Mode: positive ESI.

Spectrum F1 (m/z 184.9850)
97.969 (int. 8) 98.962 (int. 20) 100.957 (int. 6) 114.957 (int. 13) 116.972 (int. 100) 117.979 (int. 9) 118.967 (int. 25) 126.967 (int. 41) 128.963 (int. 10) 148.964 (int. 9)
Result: Likely inorganic or metal-containing ion. Observed at 13.2 min.

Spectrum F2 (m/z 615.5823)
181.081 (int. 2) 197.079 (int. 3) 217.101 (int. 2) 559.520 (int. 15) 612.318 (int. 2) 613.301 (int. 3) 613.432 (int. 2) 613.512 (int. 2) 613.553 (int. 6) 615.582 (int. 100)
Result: Tentative composition C38H76N2NaO2+. This ion alone may not settle the call. Observed at 12.1 min.

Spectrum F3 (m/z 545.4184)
163.110 (int. 5) [C9H16NaO+] 261.146 (int. 100) [C14H22NaO3+] 262.150 (int. 14) 298.348 (int. 6) 543.392 (int. 5) 545.417 (int. 47) [precursor]
Result: Ion C32H58NaO5+, likely [M+Na]+ of C32H58O5; structure open. Observed at 10.3 min.
Candidates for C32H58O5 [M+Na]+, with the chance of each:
- CCCCCCCCCCCCCCCCCC(=O)OC1CCC(C)C23OC(C)C(CC(O)C12C)C3O (in silico), p=4%
- CCCCCCCCCCCCCCCCCC(=O)OC1CCC(O)C2CC(=O)OC(C)CCCCC12 (in silico), p=3%
- CCCCCCCCCCCCCCCCCOC1OC2OC3(C)CCC4C(C)CCC(C1C)C24OO3 (in silico), p=3%
- other, p=90%

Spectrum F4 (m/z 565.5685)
263.165 (int. 10) 281.296 (int. 19) [C18H37N2+] 282.279 (int. 100) [C18H36NO+] 283.282 (int. 16) 299.304 (int. 16) [C18H39N2O+] 309.326 (int. 17) [C20H41N2+] 310.312 (int. 80) [C20H40NO+] 311.317 (int. 15) 327.337 (int. 18) [C20H43N2O+] 563.422 (int. 12)
Result: [M+H]+ of C36H72N2O2; probably N-[2-(hexadecanoylamino)ethyl]octadecanamide, CCCCCCCCCCCCCCCCCC(=O)NCCNC(=O)CCCCCCCCCCCCCCC or a near isomer. Observed at 9.6 min.
Candidates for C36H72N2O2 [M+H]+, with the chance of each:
- N-[2-(hexadecanoylamino)ethyl]octadecanamide, CCCCCCCCCCCCCCCCCC(=O)NCCNC(=O)CCCCCCCCCCCCCCC, p=72%
- other, p=28%

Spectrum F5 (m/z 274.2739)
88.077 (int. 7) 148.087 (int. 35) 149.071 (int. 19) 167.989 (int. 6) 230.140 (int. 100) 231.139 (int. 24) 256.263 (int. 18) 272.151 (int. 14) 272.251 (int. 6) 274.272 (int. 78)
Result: Composition C16H36NO2+; not identified further. A better scan would help confirm this. Some main peaks are unassigned, so the spectrum may be mixed. Observed at 13.2 min.

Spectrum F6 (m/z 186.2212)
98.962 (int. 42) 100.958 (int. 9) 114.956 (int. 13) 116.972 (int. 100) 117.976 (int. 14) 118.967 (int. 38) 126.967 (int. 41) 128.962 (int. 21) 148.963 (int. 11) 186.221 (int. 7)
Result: Tentative composition C12H28N+. The call may need more than this one scan. Some main peaks are unassigned, so the spectrum may be mixed. Observed at 13.2 min.

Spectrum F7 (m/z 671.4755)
125.096 (int. 47) [C8H13O+] 171.101 (int. 52) [C9H15O3+] 189.112 (int. 31) [C9H17O4+] 227.129 (int. 100) [C12H19O4+] 397.223 (int. 78) [C21H33O7+] 398.229 (int. 18) 415.233 (int. 65) [C21H35O8+] 483.369 (int. 57) [C28H51O6+] 484.372 (int. 22) 653.463 (int. 26) [C37H65O9+ (H2O lost)]
Result: Tentative composition C37H67O10+. Observed at 9.6 min.

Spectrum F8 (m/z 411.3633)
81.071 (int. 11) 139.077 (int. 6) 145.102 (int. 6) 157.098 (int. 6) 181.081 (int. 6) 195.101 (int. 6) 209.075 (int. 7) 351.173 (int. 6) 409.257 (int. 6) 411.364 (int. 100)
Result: Tentative composition C29H47O+. A better scan would help confirm this. Observed at 10.7 min.

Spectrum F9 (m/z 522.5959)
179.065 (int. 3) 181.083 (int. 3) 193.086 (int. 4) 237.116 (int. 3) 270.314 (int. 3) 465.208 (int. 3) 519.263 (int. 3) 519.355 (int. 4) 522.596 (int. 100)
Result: Tentative composition C36H76N+. Observed at 12.7 min.

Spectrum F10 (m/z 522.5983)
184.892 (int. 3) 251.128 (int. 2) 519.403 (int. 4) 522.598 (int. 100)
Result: Tentative composition C36H76N+. Observed at 10.0 min.

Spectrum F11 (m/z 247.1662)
107.060 (int. 5) [C6H7N2+] 124.087 (int. 100) [C6H10N3+] 125.089 (int. 6) 148.087 (int. 22) [C8H10N3+ (C4H9N3 lost)] 165.113 (int. 10) [C8H13N4+ (C4H6N2 lost)]
Result: Tentative composition C12H19N6+. Observed at 13.2 min.

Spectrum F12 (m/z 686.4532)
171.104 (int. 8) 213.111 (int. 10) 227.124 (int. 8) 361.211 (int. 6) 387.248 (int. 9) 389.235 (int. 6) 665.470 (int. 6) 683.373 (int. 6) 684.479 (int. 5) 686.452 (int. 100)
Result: Tentative composition C35H70KNO7P+. This ion alone may not settle the call. Observed at 9.5 min.

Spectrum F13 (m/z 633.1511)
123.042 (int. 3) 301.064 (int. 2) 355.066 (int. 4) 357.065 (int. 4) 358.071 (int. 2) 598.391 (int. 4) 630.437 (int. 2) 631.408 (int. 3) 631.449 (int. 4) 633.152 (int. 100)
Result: Likely siloxane background ion. A better scan would help confirm this. Observed at 9.6 min.

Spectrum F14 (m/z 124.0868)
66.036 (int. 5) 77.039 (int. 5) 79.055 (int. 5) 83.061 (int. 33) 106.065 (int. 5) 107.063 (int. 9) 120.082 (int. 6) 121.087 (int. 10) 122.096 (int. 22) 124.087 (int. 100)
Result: Composition C6H10N3+; not identified further. Observed at 13.2 min.

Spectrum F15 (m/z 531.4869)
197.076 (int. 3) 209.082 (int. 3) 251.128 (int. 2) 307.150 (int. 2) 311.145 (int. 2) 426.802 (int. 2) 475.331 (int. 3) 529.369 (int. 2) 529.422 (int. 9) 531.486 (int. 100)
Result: Composition C32H64N2NaO2+; not identified further. This ion alone may not settle the call. Observed at 11.2 min.

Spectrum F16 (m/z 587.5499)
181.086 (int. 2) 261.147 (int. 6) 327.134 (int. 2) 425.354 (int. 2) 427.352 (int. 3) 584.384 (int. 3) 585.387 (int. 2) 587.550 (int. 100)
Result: Composition C36H72N2NaO2+; not identified further. This ion alone may not settle the call. Observed at 9.2 min.

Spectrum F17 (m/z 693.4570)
209.078 (int. 3) [C9H14NaO4+] 211.093 (int. 7) [C9H16NaO4+] 227.129 (int. 3) [C12H19O4+] 437.215 (int. 9) [C21H34NaO8+] 483.371 (int. 3) [C28H51O6+] 505.350 (int. 14) 506.357 (int. 6) 690.467 (int. 3) 691.451 (int. 13) 693.457 (int. 100) [precursor]
Result: Tentative composition C37H66NaO10+. Observed at 9.6 min.

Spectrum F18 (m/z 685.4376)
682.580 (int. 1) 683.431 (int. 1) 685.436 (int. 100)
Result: Composition C42H63NaO4P+; not identified further. This ion alone may not settle the call. Observed at 11.9 min.

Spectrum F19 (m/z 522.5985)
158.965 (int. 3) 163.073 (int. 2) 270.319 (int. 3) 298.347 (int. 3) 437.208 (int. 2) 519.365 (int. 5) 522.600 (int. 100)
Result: Tentative composition C36H76N+. Observed at 9.7 min.

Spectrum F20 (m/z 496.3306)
80.055 (int. 1) 89.060 (int. 2) 133.086 (int. 1) 166.089 (int. 1) [C6H16NO2S+] 177.112 (int. 1) 209.078 (int. 1) 493.341 (int. 1) 494.564 (int. 1) 496.330 (int. 100) [precursor]
Result: Tentative composition C24H50NO7S+. Observed at 9.0 min.

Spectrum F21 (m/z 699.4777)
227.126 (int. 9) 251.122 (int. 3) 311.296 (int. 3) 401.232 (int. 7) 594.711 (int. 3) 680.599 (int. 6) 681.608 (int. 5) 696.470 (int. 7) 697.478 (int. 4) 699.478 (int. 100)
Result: Tentative composition C40H68NaO8+. A better scan would help confirm this. Observed at 9.6 min.

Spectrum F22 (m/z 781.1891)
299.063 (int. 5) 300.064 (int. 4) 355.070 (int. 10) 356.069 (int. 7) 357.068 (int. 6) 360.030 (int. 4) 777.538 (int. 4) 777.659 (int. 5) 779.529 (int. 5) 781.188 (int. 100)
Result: Likely siloxane background ion. A better scan would help confirm this. Observed at 10.6 min.

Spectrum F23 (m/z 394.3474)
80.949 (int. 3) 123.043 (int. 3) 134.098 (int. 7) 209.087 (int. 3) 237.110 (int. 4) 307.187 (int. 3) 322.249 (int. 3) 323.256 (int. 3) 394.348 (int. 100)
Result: Tentative composition C28H44N+. Observed at 10.5 min.

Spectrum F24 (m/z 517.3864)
123.040 (int. 8) 184.887 (int. 7) 193.084 (int. 6) [C9H14NaO3+] 233.114 (int. 100) [C12H18NaO3+] 234.119 (int. 18) 235.129 (int. 31) [C12H20NaO3+] 251.123 (int. 7) 515.395 (int. 15) 515.444 (int. 15) 517.383 (int. 46) [precursor]
Result: Ion C30H54NaO5+, likely [M+Na]+ of C30H54O5; structure open. A better scan would help confirm this. Observed at 10.2 min.

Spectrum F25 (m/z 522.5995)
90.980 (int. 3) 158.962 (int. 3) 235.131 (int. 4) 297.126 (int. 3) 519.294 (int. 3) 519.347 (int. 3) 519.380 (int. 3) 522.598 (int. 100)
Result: Tentative composition C36H76N+. A better scan would help confirm this. Observed at 12.2 min.

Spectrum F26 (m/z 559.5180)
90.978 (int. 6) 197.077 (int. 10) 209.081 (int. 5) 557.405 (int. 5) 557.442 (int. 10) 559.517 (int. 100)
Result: Likely inorganic or metal-containing ion. A better scan would help confirm this. Observed at 12.4 min.

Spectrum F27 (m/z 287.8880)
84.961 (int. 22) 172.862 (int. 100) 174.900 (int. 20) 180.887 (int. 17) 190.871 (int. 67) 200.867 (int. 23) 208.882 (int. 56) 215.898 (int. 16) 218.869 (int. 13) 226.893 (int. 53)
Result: Likely inorganic or metal-containing ion. Observed at 13.3 min.

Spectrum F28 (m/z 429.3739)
95.087 (int. 7) 133.101 (int. 6) [C10H13+] 145.101 (int. 8) [C11H13+] 159.115 (int. 12) 175.112 (int. 16) [C12H15O+] 211.147 (int. 6) [C16H19+] 393.349 (int. 8) [C29H45+ (2 H2O lost)] 411.364 (int. 16) [C29H47O+ (H2O lost)] 412.366 (int. 10) 429.374 (int. 100) [precursor]
Result: Ion C29H49O2+, likely [M+H]+ of C29H48O2; structure open. Observed at 10.0 min.
Candidates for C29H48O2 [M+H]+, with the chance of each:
- CCC(CCC(C)C1CCC2C3C(=O)C=C4CC(O)CCC4(C)C3CCC12C)C(C)C, p=24%
- 6alpha-hydroxystigmast-4-en-3-one, CCC(CCC(C)C1CCC2C3CC(O)C4=CC(=O)CCC4(C)C3CCC12C)C(C)C, p=10%
- CCC(CCC(C)C1CCC2C3C(C=O)=C4CC(O)CCC4(C)C3CCC12C)C(C)C, p=5%
- other, p=61%

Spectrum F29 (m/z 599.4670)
317.173 (int. 16) [C19H25O4+] 411.363 (int. 100) [C29H47O+] 412.366 (int. 35)
Result: Ion C38H63O5+, likely [M+H]+ of C38H62O5; structure open. Observed at 10.7 min.
Candidates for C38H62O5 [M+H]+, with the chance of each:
- CCC(CCC(C)C1CCC2C3C(=O)C=C4CC(OC(=O)CCCCCCCC(=O)O)CCC4(C)C3CCC12C)C(C)C (in silico), p=15%
- other, p=85%

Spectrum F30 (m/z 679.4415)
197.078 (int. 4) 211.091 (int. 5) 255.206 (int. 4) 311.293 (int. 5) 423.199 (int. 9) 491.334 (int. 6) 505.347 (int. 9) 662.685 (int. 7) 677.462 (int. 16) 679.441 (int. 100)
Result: Composition C36H64NaO10+; not identified further. A better scan would help confirm this. Observed at 9.4 min.

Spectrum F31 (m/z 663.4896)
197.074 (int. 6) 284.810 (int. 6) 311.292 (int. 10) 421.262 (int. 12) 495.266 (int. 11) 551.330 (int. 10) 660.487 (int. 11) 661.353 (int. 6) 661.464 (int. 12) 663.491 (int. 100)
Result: Tentative composition C36H68N2NaO7+. A better scan would help confirm this. Observed at 10.6 min.

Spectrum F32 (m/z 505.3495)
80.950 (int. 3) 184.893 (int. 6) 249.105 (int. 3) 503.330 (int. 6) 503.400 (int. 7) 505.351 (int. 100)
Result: Tentative composition C30H49O6+. A better scan would help confirm this. Observed at 9.4 min.

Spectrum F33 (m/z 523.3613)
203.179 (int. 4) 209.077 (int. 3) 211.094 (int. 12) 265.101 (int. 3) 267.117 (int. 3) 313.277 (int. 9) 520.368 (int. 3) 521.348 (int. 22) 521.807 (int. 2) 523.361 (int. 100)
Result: Composition C28H52NaO7+; not identified further. Observed at 9.1 min.

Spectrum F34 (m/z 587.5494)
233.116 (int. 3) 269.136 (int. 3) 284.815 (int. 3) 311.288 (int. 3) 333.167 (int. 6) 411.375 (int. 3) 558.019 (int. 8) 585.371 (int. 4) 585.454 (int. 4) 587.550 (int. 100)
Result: Composition C36H72N2NaO2+; not identified further. This ion alone may not settle the call. Observed at 9.8 min.

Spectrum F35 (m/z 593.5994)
123.039 (int. 7) 181.083 (int. 8) 226.951 (int. 7) 309.328 (int. 25) [C20H41N2+] 310.312 (int. 100) [C20H40NO+] 311.314 (int. 25) 327.341 (int. 17) 590.437 (int. 10) 591.435 (int. 11) 593.591 (int. 7)
Result: Tentative composition C38H77N2O2+. The call may need more than this one scan. Observed at 12.0 min.
Candidates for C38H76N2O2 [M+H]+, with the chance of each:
- CCCCCCCCCCCCCCCCCC(=O)NCCNC(=O)CCCCCCCCCCCCCCCCC, p=36%
- other, p=64%

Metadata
Organism: Homo sapiens
Instrument: maXis
Preparation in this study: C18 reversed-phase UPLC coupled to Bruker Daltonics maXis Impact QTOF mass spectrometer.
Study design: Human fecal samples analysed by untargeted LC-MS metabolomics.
Material: feces
Method: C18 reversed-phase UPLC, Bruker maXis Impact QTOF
Title: ONR - Human- QTOF
